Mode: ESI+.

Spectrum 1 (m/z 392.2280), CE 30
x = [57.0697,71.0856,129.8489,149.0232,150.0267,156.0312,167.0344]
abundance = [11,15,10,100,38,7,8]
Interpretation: Tentative composition C18H34NO8+. The call may need more than this one scan. Confidence 0.72. The spectrum may be mixed. Eluted at 10.1 min.
Fragment ions: 167.0344 C8H7O4+; 149.0232 C8H5O3+; 71.0856 C5H11+; 57.0697 C4H9+

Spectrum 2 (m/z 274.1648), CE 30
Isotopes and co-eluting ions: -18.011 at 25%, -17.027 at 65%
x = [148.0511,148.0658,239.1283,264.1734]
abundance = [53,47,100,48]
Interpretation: Tentative composition C13H24NO5+. This scan alone may not settle the call. Confidence 0.89. Eluted at 10.1 min.
Fragment ions: 239.1283 C13H19O4+; 148.0511 C9H8O2+•

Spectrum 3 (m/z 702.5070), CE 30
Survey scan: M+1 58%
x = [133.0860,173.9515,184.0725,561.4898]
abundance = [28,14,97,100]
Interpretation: Composition C38H73NO8P+; not identified further. Confidence 0.96. Eluted at 10.1 min.
Fragment ions: 184.0725 C5H15NO4P+

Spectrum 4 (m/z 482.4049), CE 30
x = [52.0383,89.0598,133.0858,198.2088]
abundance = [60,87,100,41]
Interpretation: Ion C25H56NO7+, likely [M+NH4]+ of C25H52O7; structure open. This scan alone may not settle the call. Confidence 0.89. Eluted at 10.1 min.
Structure candidates for C25H52O7 [M+NH4]+, most likely first: 0.34 CCCCCCCCCCCCCOCCOCCOCCOCCOCCOCCO; 0.66 something else

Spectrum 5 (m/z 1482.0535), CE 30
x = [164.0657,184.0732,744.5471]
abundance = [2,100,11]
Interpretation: Tentative composition C80H152N2NaO16P2+. Another ion of the same compound would help confirm this. Confidence 0.54. Eluted at 10.1 min.

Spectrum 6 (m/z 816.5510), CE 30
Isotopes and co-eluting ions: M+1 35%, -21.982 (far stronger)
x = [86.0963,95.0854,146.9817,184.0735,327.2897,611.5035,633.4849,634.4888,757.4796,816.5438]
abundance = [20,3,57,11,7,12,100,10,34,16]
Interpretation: Ion C45H80NNaO8P+, likely [M+Na]+ of C45H80NO8P; structure open. Confidence 0.84. Eluted at 10.1 min.
Fragment ions: 816.5438 C45H80NNaO8P+ (precursor); 611.5035 C40H67O4+; 146.9817 C2H5NaO4P+; 86.0963 C5H12N+

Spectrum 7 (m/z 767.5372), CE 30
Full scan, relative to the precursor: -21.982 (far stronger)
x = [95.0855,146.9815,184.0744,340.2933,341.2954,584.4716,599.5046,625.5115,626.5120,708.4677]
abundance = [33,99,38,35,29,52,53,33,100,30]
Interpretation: Tentative composition C41H78NNaO8P+. The selected precursor is its M+1 isotope peak. Confidence 0.54. Eluted at 10.1 min.

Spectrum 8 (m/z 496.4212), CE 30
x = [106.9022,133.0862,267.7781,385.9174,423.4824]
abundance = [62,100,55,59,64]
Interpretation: Tentative composition C26H58NO7+. This scan alone may not settle the call. Much of the strong signal is not assigned to this ion. Eluted at 10.1 min.

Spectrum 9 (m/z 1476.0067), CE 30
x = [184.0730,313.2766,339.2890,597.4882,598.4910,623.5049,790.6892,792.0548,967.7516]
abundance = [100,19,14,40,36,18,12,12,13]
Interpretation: Likely the lipid PE 36:5 (C41H72NO8P, [2M+H]+). Another ion of the same compound would help confirm this. Confidence 0.83. Eluted at 10.2 min.
Fragment ions: 339.2890 C21H39O3+; 184.0730 C5H15NO4P+

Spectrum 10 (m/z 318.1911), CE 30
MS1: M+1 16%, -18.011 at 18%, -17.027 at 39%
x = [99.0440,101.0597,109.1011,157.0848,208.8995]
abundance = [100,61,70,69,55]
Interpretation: Tentative composition C15H28NO6+. Confidence 0.64. Eluted at 10.2 min.
Fragment ions: 157.0848 C8H13O3+; 109.1011 C8H13+; 101.0597 C5H9O2+; 99.0440 C5H7O2+

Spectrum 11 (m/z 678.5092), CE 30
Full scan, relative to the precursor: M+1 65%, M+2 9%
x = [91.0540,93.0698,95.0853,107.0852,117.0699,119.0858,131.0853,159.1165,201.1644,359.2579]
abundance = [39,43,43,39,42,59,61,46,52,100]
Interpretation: Tentative composition C43H68NO5+. Eluted at 10.2 min.
Fragment ions: 359.2579 C23H35O3+; 201.1644 C15H21+; 159.1165 C12H15+; 131.0853 C10H11+; 119.0858 C9H11+; 117.0699 C9H9+; 107.0852 C8H11+; 95.0853 C7H11+; 93.0698 C7H9+; 91.0540 C7H7+

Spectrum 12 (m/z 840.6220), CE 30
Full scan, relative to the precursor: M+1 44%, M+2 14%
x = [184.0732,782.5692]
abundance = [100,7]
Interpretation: Tentative composition C46H87N3O8P+. Another ion of the same compound would help confirm this. Confidence 0.52. Eluted at 10.2 min.
Fragment ions: 782.5692 C44H81NO8P+; 184.0732 C5H15NO4P+

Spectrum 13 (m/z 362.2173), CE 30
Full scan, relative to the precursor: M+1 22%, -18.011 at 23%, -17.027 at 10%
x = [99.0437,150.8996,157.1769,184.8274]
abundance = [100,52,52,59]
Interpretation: Tentative composition C17H32NO7+. This scan alone may not settle the call. Much of the strong signal is not assigned to this ion. Eluted at 10.2 min.

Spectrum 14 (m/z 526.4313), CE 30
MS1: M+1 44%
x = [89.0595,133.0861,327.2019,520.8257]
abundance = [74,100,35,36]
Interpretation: Tentative composition C27H60NO8+. Confidence 0.62. Eluted at 10.2 min.

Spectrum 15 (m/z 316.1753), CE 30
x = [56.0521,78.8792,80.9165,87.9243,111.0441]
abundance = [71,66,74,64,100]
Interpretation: Composition C15H26NO6+; not identified further. This scan alone may not settle the call. Much of the strong signal is not assigned to this ion. The spectrum may be mixed. Eluted at 10.2 min.

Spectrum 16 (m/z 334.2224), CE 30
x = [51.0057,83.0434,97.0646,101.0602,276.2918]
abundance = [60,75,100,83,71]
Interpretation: Tentative composition C16H32NO6+. This scan alone may not settle the call. Much of the strong signal is not assigned to this ion. The spectrum may be mixed. Eluted at 10.2 min.

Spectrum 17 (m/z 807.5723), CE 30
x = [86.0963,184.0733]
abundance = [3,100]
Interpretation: Likely the lipid PC 38:6 (C46H80NO8P, [M+H]+). The selected precursor is its M+1 isotope peak. Confidence 0.88. Eluted at 10.2 min.

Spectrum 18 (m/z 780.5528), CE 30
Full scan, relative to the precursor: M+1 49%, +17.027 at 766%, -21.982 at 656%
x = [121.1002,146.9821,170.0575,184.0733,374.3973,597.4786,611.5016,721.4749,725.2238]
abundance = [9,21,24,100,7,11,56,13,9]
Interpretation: Tentative composition C42H80NNaO8P+. Another ion of the same compound would help confirm this. Confidence 0.87. Eluted at 10.2 min.
Fragment ions: 721.4749 C39H71NaO8P+; 146.9821 C2H5NaO4P+; 121.1002 C9H13+

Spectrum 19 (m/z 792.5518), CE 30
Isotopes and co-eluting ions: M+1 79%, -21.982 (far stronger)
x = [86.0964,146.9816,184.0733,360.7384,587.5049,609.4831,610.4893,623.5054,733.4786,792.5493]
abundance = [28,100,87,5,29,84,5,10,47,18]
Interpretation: Tentative composition C43H80NNaO8P+. Confidence 0.57. Eluted at 10.2 min.
Fragment ions: 792.5493 C43H80NNaO8P+ (precursor); 587.5049 C41H65NO+•; 146.9816 C2H5NaO4P+; 86.0964 C5H12N+

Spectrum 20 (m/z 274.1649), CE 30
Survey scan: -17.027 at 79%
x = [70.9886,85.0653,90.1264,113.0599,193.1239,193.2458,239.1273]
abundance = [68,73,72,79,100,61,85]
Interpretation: Composition C13H24NO5+; not identified further. This scan alone may not settle the call. Eluted at 10.2 min.

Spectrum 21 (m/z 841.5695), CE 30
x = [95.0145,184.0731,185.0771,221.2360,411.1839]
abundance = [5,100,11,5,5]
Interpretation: Tentative composition C45H82N2O10P+. The spectrum may be mixed. Eluted at 10.2 min.
Fragment ions: 184.0731 C5H15NO4P+

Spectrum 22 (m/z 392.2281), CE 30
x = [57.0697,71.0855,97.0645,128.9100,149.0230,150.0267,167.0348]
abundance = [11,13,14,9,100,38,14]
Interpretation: Tentative composition C18H34NO8+. The call may need more than this one scan. Confidence 0.68. The spectrum may be mixed. Eluted at 10.2 min.
Fragment ions: 149.0230 C8H5O3+; 97.0645 C6H9O+; 71.0855 C5H11+; 57.0697 C4H9+

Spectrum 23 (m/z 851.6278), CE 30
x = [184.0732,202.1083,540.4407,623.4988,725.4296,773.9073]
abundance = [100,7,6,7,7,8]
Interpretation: Tentative composition C48H88N2O8P+. Confidence 0.71. Eluted at 10.2 min.
Fragment ions: 540.4407 C35H58NO3+; 184.0732 C5H15NO4P+

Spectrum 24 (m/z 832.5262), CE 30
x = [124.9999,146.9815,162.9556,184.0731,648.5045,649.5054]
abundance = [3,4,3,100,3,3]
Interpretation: Tentative composition C45H80KNO8P+. Another ion of the same compound would help confirm this. Confidence 0.51. The spectrum may be mixed. Eluted at 10.2 min.

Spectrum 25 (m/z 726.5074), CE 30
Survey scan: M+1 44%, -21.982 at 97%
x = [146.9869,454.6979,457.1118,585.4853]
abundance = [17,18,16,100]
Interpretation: Ion C40H73NO8P+, likely [M+H]+ of C40H72NO8P; structure open. This scan alone may not settle the call. Confidence 0.77. Eluted at 10.2 min.
Fragment ions: 585.4853 C38H65O4+

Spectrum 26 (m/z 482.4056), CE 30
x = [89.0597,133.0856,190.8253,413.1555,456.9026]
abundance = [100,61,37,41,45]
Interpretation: Ion C25H56NO7+, likely [M+NH4]+ of C25H52O7; structure open. This scan alone may not settle the call. Confidence 0.89. Eluted at 10.2 min.
Structure candidates for C25H52O7 [M+NH4]+, most likely first: 0.34 CCCCCCCCCCCCCOCCOCCOCCOCCOCCOCCO; 0.66 something else

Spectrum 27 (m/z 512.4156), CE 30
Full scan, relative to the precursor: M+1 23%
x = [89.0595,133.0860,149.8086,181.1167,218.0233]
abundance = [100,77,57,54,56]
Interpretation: Ion C26H58NO8+, likely [M+NH4]+ of C26H54O8; structure open. Confidence 0.72. Eluted at 10.2 min.
Fragment ions: 133.0860 C6H13O3+; 89.0595 C4H9O2+
Structure candidates for C26H54O8 [M+NH4]+, most likely first: 0.26 Dodecylheptaglycol, CCCCCCCCCCCCOCCOCCOCCOCCOCCOCCOCCO; 0.10 CCCCCCOCCOCCOCCOCCOCCOCCOCCOCCCCCC; 0.08 CCCCCCCOCCOCCOCCOCCOCCOCCOCCOCCCCC; 0.56 something else

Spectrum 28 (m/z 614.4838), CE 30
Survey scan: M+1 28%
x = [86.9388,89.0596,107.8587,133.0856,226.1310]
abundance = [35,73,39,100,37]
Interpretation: Ion C31H68NO10+, likely [M+NH4]+ of C31H64O10; structure open. Confidence 0.72. Eluted at 10.2 min.
Fragment ions: 133.0856 C6H13O3+; 89.0596 C4H9O2+
Structure candidates for C31H64O10 [M+NH4]+, most likely first: 0.18 CCCCCCCCCCCCCOCCOCCOCCOCCOCCOCCOCCOCCOCCO; 0.82 something else

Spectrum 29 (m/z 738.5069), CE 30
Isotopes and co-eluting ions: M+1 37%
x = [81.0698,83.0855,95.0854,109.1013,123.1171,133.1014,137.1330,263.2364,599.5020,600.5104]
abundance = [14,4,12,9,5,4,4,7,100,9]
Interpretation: Tentative composition C41H73NO8P+. Class: Glycerophospholipids. Confidence 0.89. Eluted at 10.3 min.
Fragment ions: 599.5020 C39H67O4+; 263.2364 C18H31O+; 137.1330 C10H17+; 123.1171 C9H15+; 109.1013 C8H13+; 95.0854 C7H11+; 83.0855 C6H11+; 81.0698 C6H9+

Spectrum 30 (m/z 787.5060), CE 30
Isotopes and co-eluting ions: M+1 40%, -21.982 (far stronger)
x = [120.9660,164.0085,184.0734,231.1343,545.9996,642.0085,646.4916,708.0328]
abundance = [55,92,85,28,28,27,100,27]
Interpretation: Tentative composition C43H74NNaO8P+. The selected precursor is its M+1 isotope peak. Confidence 0.76. Eluted at 10.3 min.

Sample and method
Source: Caenorhabditis elegans
Acquired on: Thermo Orbitrap ID-X Tribrid
Medium: NGM plates with OP50, 51 mM NaCl
Material: whole worms (day 1 adults)
Time: day 1 adult
Method: positive mode lipidomics, C18
Genotype: wild type
This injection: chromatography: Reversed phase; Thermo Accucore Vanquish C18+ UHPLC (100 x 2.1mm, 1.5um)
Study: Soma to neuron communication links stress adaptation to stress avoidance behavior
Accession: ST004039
